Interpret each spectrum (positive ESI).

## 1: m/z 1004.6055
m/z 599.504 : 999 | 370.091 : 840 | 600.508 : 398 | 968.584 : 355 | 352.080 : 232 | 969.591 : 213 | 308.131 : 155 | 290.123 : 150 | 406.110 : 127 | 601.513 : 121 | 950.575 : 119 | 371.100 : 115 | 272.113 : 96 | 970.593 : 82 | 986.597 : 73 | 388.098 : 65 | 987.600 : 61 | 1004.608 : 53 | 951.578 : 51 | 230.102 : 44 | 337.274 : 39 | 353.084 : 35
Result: Neutral losses: 2 H2O to 968.584, 3 H2O to 950.575. Retention time: 605 s.

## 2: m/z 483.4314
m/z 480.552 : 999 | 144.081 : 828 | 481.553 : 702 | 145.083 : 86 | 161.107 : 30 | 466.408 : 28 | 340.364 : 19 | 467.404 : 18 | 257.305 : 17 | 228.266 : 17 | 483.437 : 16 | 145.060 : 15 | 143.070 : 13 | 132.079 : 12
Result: Ion formula C32H55N2O+; adduct and structure open. Some main peaks are unassigned, so the spectrum may be mixed. Retention time: 643 s.

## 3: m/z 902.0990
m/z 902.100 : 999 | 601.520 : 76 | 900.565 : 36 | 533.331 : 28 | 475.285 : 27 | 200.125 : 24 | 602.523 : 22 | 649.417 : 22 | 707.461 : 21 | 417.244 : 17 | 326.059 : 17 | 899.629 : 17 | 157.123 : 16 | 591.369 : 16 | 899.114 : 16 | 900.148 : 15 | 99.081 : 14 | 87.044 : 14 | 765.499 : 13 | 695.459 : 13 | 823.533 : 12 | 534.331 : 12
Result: Small ions: 157.123 C9H17O2+, 99.081 C6H11O+, 87.044 C4H7O2+. Retention time: 668 s.

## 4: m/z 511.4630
m/z 144.080 : 999 [C10H10N+] | 145.086 : 136 | 254.248 : 109 [C16H32NO+] | 282.277 : 109 | 508.552 : 102 | 494.437 : 77 [C34H56NO+ loss of NH3] | 508.587 : 68 | 509.579 : 54 | 161.109 : 53 | 492.540 : 42 | 143.070 : 39 | 130.067 : 38 | 368.387 : 36 | 493.541 : 34
Result: Likely tryptamine-C24:0, CCCCCCCCCCCCCCCCCCCCCCCC(=O)NCCc1c[nH]c2ccccc12 or a close isomer (C34H58N2O, [M+H]+). Likely class: Indoles and derivatives. Retention time: 676 s.
Structure candidates for C34H58N2O [M+H]+, most likely first: tryptamine-C24:0, CCCCCCCCCCCCCCCCCCCCCCCC(=O)NCCc1c[nH]c2ccccc12: 0.79; not listed: 0.21

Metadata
Source given for the study: food metagenome
Mass spectrometer: maXis
Preparation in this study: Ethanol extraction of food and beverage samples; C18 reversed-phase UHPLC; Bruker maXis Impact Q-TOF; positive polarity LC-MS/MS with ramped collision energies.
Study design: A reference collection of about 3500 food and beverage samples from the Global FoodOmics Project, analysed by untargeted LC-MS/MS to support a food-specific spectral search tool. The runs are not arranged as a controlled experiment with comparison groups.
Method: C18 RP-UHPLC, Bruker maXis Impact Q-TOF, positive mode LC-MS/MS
Material: food and beverage
Extract: ethanol
Study: Global Foodomics dataset 3500
